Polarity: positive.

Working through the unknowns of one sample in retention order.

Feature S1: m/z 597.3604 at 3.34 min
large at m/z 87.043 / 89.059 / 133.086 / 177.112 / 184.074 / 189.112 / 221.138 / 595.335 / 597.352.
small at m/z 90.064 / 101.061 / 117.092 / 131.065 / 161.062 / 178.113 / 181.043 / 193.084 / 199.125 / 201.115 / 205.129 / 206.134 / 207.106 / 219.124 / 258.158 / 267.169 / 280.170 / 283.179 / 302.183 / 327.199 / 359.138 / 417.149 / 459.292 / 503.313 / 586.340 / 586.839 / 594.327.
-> By mass alone: 133.086 C6H13O3+, 87.043 C4H7O2+.

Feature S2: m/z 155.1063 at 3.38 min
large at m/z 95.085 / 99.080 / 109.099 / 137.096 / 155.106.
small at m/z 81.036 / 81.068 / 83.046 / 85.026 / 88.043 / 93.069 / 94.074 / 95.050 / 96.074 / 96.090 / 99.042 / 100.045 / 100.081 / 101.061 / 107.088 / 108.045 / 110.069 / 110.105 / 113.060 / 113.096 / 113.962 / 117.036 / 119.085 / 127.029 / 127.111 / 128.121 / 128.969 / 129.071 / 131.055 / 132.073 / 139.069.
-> Likely formula C9H14O2 ([M+H]+, ion C9H15O2+). A better scan would help confirm this. (p = 0.92).
Peak formulas, by exact mass: 93.069 C7H9+ (C2H6O2 lost); 95.085 C7H11+ (C2H4O2 lost); 99.080 C6H11O+ (C3H4O lost); 113.060 C6H9O2+ (C3H6 lost); 119.085 C9H11+ (2 H2O lost); 127.111 C8H15O+ (CO lost); 137.096 C9H13O+ (H2O lost); 155.106 C9H15O2+ precursor
Candidates for C9H14O2 [M+H]+, with the chance of each: 0.30 Octahydrocoumarin, trans-(-)-, O=C1CCC2CCCCC2O1; 0.16 5-pent-1-enyloxolan-2-one, CCCC=CC1CCC(=O)O1; 0.04 5-(3-methylbut-1-enyl)oxolan-2-one, CC(C)C=CC1CCC(=O)O1; 0.03 5-(2,2-dimethylcyclopropyl)oxolan-2-one, CC1(C)CC1C1CCC(=O)O1; 0.47 something else

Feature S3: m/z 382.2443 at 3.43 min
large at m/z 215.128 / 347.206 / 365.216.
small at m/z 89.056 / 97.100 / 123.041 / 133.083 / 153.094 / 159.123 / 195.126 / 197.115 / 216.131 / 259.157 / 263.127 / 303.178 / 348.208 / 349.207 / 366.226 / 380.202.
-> Likely formula C17H32O8 ([M+NH4]+, ion C17H36NO8+). Some main peaks are unassigned, so the spectrum may be mixed.

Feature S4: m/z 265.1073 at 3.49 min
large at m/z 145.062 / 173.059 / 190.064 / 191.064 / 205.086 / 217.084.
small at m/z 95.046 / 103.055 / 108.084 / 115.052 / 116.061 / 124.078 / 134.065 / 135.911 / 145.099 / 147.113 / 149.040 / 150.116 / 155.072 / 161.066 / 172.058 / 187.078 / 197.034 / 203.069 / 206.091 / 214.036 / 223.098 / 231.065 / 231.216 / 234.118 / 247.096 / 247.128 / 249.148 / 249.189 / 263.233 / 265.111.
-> Ion formula C14H17O5+; adduct and structure open. A better scan would help confirm this.

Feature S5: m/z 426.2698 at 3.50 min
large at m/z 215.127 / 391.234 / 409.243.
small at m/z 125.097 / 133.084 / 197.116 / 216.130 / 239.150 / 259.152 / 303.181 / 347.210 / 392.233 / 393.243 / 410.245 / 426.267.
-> Likely formula C19H36O9 ([M+NH4]+, ion C19H40NO9+). A better scan would help confirm this. (p = 0.83).
Peak formulas, by exact mass: 215.127 C11H19O4+; 409.243 C19H37O9+ (NH3 lost); 426.267 C19H40NO9+ precursor
Candidates for C19H36O9 [M+NH4]+, with the chance of each: 0.16 O=C(O)CCCCCCCC(=O)OCCOCCOCCOCCOCCO (in silico); 0.84 something else

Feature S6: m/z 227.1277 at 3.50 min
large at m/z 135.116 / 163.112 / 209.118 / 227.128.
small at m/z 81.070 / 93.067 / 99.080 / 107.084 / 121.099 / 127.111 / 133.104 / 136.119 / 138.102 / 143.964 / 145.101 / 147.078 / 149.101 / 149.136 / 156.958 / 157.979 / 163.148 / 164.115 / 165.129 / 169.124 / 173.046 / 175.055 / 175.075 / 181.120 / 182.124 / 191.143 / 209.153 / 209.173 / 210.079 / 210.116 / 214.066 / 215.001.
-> Ion formula C12H19O4+; adduct and structure open. May be an in-source fragment.

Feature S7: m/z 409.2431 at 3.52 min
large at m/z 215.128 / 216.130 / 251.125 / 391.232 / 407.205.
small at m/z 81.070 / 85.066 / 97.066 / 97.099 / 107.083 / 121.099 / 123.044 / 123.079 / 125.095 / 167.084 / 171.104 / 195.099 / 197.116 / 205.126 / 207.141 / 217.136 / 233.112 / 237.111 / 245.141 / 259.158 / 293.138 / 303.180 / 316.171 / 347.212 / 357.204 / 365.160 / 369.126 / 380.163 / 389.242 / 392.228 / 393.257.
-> Best ion formula, uncertain: C19H37O9+. A better scan would help confirm this. (p = 0.72).
Peak formulas, by exact mass: 125.095 C8H13O+; 197.116 C11H17O3+; 215.128 C11H19O4+ (C8H18O5 lost); 303.180 C15H27O6+ (C4H10O3 lost); 391.232 C19H35O8+ (H2O lost)
Candidates for C19H36O9 [M+H]+, with the chance of each: 0.24 C#CCOCCOCCOCCOCCOCCOCCOCCOCCO; 0.03 CC(=O)OCCOCCOCCOCCOCCOCCC(=O)OC(C)(C)C; 0.03 CCCC(=O)OCCOCCOCCOCCOCCOCCC(=O)OCC; 0.03 CCOC(=O)CCOCCOCCOCCOCCOCC(=O)OC(C)(C)C; 0.03 C=COCCOCCOCCOCCOCCOCCOCCC(=O)OCC; 0.64 something else

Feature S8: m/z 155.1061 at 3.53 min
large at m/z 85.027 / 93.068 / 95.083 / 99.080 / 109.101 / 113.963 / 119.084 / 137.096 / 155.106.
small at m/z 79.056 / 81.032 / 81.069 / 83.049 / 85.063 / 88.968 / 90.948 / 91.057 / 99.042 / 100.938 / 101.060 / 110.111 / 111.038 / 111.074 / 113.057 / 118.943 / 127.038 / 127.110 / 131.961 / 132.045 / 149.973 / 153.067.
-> Ion formula C9H15O2+; adduct and structure open. A better scan would help confirm this.

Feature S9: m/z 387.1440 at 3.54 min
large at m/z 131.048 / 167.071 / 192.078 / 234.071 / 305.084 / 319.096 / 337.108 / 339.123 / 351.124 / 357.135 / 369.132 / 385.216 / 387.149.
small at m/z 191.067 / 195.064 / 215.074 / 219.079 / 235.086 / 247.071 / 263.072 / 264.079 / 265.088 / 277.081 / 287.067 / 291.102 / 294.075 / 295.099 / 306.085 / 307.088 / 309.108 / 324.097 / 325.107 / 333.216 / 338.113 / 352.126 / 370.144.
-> Ion formula C21H23O7+; adduct and structure open. A better scan would help confirm this.

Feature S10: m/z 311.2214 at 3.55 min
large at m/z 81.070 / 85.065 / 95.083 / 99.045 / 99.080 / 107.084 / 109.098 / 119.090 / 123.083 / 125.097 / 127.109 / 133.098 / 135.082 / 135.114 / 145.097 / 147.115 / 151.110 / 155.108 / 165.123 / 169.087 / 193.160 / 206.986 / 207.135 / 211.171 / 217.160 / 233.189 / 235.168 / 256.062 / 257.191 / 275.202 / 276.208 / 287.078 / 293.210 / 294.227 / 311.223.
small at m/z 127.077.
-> Losses from the precursor: H2O to 293.210. By mass alone: 99.080 C6H11O+, 85.065 C5H9O+, 81.070 C6H9+.

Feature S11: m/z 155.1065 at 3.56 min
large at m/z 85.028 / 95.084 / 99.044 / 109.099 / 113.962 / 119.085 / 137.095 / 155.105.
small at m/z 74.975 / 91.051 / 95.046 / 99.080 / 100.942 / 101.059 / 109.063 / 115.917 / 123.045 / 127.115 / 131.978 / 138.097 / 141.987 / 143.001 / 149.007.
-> Ion formula C9H15O2+; adduct and structure open. A better scan would help confirm this.

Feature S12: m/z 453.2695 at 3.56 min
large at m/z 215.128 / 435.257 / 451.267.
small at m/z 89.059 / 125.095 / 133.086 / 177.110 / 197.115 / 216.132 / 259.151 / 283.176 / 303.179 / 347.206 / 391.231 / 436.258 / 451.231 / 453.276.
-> Likely formula C21H40O10 ([M+H]+, ion C21H41O10+). A better scan would help confirm this. (p = 0.79).
Peak formulas, by exact mass: 89.059 C4H9O2+; 215.128 C11H19O4+; 303.179 C15H27O6+ (C6H14O4 lost); 347.206 C17H31O7+ (C4H10O3 lost); 435.257 C21H39O9+ (H2O lost)
Candidates for C21H40O10 [M+H]+, with the chance of each: 0.15 O=C(O)CCCCCCCC(=O)OCCOCCOCCOCCOCCOCCO (in silico); 0.85 something else

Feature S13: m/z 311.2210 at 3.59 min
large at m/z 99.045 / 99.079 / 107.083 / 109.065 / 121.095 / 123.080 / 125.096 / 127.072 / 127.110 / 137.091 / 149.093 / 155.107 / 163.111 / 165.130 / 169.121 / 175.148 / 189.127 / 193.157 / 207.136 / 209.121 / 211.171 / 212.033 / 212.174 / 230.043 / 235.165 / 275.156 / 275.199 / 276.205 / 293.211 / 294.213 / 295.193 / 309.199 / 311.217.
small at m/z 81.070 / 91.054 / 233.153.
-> Losses from the precursor: 2 H2O to 275.199. By mass alone: 163.111 C11H15O+, 125.096 C8H13O+, 123.080 C8H11O+, 109.065 C7H9O+, 91.054 C7H7+.

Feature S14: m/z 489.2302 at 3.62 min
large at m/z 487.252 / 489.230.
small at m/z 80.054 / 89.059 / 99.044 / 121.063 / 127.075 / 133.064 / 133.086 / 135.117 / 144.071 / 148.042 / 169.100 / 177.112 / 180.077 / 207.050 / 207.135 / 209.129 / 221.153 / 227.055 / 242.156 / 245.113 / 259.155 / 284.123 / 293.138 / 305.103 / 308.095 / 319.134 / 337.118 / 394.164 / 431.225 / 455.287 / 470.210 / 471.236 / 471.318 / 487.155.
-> Best ion formula, uncertain: C19H33N6O9+. The call may need more than this one scan.

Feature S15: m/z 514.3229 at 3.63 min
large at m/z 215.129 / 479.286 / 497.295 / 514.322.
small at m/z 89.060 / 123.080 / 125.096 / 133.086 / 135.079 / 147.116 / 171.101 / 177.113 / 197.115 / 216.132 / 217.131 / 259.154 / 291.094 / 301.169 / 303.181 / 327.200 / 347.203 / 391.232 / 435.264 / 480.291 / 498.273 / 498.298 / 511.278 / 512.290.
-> Likely formula C23H44O11 ([M+NH4]+, ion C23H48NO11+).

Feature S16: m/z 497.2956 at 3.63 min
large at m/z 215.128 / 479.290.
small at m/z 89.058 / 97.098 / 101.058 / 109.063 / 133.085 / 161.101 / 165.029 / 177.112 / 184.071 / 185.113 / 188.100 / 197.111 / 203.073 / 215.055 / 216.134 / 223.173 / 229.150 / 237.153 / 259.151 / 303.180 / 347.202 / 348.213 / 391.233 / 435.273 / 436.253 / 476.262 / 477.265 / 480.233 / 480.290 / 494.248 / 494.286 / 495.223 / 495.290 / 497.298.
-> Best ion formula, uncertain: C23H45O11+. A better scan would help confirm this.
